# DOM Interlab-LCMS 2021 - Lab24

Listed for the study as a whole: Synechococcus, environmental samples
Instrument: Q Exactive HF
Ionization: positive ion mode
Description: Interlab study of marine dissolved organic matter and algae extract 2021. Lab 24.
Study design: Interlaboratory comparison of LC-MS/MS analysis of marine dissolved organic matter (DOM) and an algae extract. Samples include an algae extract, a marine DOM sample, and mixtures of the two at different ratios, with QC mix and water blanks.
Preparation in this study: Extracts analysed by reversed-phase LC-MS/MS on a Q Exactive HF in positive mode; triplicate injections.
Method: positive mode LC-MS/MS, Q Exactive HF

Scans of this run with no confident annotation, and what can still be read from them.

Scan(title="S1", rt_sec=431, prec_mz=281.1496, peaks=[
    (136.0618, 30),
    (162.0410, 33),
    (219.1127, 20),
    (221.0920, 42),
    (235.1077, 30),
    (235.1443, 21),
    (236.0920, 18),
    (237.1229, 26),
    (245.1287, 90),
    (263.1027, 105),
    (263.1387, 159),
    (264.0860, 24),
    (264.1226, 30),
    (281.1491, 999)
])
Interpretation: Tentative composition C14H21N2O4+. This ion alone may not settle the call.
Fragment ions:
- 219.1127: C12H15N2O2+
- 221.0920: C11H13N2O3+
- 235.1077: C12H15N2O3+
- 235.1443: C13H19N2O2+
- 236.0920: C12H14NO4+
- 237.1229: C12H17N2O3+
- 245.1287: C14H17N2O2+
- 263.1387: C14H19N2O3+
- 264.1226: C14H18NO4+
- 281.1491: C14H21N2O4+ (precursor)

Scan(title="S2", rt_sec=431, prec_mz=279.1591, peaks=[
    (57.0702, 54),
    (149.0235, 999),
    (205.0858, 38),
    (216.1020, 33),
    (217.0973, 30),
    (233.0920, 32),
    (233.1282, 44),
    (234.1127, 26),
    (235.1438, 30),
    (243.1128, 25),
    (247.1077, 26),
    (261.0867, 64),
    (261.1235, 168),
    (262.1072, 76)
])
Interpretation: [M+H]+ of C16H22O4; a weak lead is Dibutyl phthalate, CCCCOC(=O)c1ccccc1C(=O)OCCCC or something close to it. Class: Benzene and substituted derivatives.
Fragment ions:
- 57.0702: C4H9+
- 149.0235: C8H5O3+
Candidates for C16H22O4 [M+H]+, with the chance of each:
- Dibutyl phthalate, CCCCOC(=O)c1ccccc1C(=O)OCCCC, p=0.14
- Octyl hydrogen phthalate, CCCCCCCCOC(=O)c1ccccc1C(=O)O, p=0.08
- Butyl isobutyl phthalate, CCCCOC(=O)c1ccccc1C(=O)OCC(C)C, p=0.05
- Diisobutyl phthalate, CC(C)COC(=O)c1ccccc1C(=O)OCC(C)C, p=0.04
- something else, p=0.69

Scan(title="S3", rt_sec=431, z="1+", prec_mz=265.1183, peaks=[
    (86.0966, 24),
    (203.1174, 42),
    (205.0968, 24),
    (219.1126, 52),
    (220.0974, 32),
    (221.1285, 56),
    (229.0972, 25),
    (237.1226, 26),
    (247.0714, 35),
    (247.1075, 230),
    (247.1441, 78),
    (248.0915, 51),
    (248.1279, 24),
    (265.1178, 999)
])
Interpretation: The ion is C13H17N2O4+. This scan alone may not settle the call.
Fragment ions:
- 86.0966: C5H12N+
- 203.1174: C12H15N2O+
- 205.0968: C11H13N2O2+
- 219.1126: C12H15N2O2+
- 220.0974: C12H14NO3+
- 221.1285: C12H17N2O2+
- 229.0972: C13H13N2O2+
- 237.1226: C12H17N2O3+
- 247.1075: C13H15N2O3+
- 248.0915: C13H14NO4+
- 265.1178: C13H17N2O4+ (precursor)

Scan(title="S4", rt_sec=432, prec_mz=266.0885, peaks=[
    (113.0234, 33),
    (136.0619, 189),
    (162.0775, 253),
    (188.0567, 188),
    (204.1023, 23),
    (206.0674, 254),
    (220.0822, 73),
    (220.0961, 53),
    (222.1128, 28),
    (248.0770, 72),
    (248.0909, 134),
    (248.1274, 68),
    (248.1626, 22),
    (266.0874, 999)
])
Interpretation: C10H12N5O4+; most likely C10H11N5O4 as [M+H]+. No structure assigned. Class: Carboxylic acids and derivatives.
Fragment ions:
- 113.0234: C5H5O3+
- 136.0619: C5H6N5+
- 162.0775: C7H8N5+
- 188.0567: C8H6N5O+
- 206.0674: C8H8N5O2+
- 220.0822: C9H10N5O2+
- 266.0874: C10H12N5O4+ (precursor)

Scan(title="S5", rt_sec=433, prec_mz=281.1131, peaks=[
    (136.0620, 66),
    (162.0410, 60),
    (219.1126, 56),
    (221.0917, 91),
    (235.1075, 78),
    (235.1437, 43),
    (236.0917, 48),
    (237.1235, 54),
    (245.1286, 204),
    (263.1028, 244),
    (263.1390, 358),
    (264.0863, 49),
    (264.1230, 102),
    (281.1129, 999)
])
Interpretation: Tentative composition C13H17N2O5+. The call may need more than this one scan.

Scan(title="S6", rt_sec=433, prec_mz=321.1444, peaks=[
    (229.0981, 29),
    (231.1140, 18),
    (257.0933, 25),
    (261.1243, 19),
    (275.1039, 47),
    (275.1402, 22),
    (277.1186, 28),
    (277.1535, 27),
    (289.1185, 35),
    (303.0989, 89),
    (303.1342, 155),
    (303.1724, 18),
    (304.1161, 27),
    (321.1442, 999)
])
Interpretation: The ion is C16H21N2O5+. This scan alone may not settle the call.
Fragment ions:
- 229.0981: C13H13N2O2+
- 261.1243: C14H17N2O3+
- 275.1402: C15H19N2O3+
- 277.1186: C14H17N2O4+
- 289.1185: C15H17N2O4+
- 303.1342: C16H19N2O4+
- 321.1442: C16H21N2O5+ (precursor)

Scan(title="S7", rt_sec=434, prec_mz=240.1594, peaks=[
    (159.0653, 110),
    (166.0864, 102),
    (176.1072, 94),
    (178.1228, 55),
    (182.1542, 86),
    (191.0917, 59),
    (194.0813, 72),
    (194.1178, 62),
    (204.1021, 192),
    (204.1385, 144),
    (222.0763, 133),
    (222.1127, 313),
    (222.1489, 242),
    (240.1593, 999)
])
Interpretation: C13H22NO3+; most likely C13H21NO3 as [M+H]+. No structure assigned.
Fragment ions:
- 166.0864: C9H12NO2+
- 176.1072: C11H14NO+
- 178.1228: C11H16NO+
- 182.1542: C11H20NO+
- 194.1178: C11H16NO2+
- 204.1385: C13H18NO+
- 222.1489: C13H20NO2+
- 240.1593: C13H22NO3+ (precursor)

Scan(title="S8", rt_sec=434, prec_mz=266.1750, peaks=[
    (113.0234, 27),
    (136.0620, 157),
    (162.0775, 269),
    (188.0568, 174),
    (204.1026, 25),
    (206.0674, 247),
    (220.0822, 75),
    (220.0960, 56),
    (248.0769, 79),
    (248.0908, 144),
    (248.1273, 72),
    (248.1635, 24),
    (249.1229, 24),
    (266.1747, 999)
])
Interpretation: Tentative composition C15H24NO3+. This scan alone may not settle the call.

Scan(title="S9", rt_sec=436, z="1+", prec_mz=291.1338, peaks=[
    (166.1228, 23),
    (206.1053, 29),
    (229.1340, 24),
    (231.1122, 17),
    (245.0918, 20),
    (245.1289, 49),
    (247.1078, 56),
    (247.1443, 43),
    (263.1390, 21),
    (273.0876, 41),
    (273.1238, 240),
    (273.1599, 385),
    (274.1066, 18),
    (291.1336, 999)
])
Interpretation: The ion is C15H19N2O4+.

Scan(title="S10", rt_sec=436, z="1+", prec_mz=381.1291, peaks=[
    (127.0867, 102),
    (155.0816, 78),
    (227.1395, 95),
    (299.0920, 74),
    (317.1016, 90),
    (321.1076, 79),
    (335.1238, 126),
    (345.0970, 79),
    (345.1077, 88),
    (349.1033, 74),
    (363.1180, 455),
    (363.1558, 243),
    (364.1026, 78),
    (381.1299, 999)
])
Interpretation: Tentative composition C17H21N2O8+.
Fragment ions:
- 127.0867: C6H11N2O+
- 155.0816: C7H11N2O2+
- 321.1076: C15H17N2O6+
- 335.1238: C16H19N2O6+
- 345.1077: C17H17N2O6+
- 349.1033: C16H17N2O7+
- 363.1180: C17H19N2O7+
- 364.1026: C17H18NO8+
- 381.1299: C17H21N2O8+ (precursor)

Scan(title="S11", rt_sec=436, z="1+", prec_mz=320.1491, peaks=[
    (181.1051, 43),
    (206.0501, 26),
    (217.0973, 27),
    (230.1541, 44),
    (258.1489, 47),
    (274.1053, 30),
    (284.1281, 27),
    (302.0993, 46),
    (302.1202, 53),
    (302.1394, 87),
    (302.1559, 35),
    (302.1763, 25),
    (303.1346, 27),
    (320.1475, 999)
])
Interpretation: Mass differences fit H2O to 302.1394, 2 H2O to 284.1281. No formula scored well. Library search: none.

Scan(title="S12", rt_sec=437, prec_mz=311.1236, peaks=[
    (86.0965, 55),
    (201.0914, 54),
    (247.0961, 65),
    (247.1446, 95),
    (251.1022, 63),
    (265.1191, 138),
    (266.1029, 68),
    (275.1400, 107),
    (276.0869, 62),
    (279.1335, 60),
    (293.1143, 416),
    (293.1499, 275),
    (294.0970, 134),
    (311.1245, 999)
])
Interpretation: C14H19N2O6+; most likely C14H18N2O6 as [M+H]+. No structure assigned.
Fragment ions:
- 86.0965: C5H12N+
- 201.0914: C13H13O2+
- 251.1022: C12H15N2O4+
- 265.1191: C13H17N2O4+
- 266.1029: C13H16NO5+
- 276.0869: C14H14NO5+
- 293.1143: C14H17N2O5+
- 294.0970: C14H16NO6+
- 311.1245: C14H19N2O6+ (precursor)
Candidates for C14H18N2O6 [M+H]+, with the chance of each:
- NC(=O)CCC(NC(Cc1ccc(O)cc1)C(=O)O)C(=O)O, p=0.20
- O=C(O)CCCCN=CC=C1C=C(C(=O)O)NC(C(=O)O)C1, p=0.07
- Valine-betaxanthin, CC(C)C(N=CC=C1C=C(C(=O)O)NC(C(=O)O)C1)C(=O)O, p=0.03
- something else, p=0.70

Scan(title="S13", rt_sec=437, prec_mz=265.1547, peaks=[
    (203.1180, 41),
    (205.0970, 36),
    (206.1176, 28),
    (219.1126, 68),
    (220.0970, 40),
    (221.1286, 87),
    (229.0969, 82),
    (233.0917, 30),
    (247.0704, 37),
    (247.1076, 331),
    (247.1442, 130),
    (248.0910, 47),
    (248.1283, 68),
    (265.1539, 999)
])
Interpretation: The ion is C14H21N2O3+. This scan alone may not settle the call.

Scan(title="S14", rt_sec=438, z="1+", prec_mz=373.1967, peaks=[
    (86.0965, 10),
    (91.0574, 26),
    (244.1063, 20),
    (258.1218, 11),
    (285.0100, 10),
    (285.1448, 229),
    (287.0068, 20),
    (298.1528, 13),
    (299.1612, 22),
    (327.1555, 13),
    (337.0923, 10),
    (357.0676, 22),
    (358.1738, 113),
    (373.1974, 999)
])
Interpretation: Tentative composition C17H29N2O7+. This ion alone may not settle the call.
Fragment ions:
- 86.0965: C5H12N+
- 285.1448: C13H21N2O5+
- 299.1612: C14H23N2O5+
- 327.1555: C15H23N2O6+
- 358.1738: C16H26N2O7+•
- 373.1974: C17H29N2O7+ (precursor)

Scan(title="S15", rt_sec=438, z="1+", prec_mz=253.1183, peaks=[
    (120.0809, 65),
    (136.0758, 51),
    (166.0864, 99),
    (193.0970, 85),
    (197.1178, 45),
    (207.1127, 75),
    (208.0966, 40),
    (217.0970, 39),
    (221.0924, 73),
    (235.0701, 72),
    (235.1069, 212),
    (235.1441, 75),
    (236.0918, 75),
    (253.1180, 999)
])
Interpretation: The ion is C12H17N2O4+.
Fragment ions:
- 120.0809: C8H10N+
- 136.0758: C8H10NO+
- 166.0864: C9H12NO2+
- 193.0970: C10H13N2O2+
- 197.1178: C11H17O3+
- 207.1127: C11H15N2O2+
- 208.0966: C11H14NO3+
- 217.0970: C12H13N2O2+
- 221.0924: C11H13N2O3+
- 236.0918: C12H14NO4+
- 253.1180: C12H17N2O4+ (precursor)
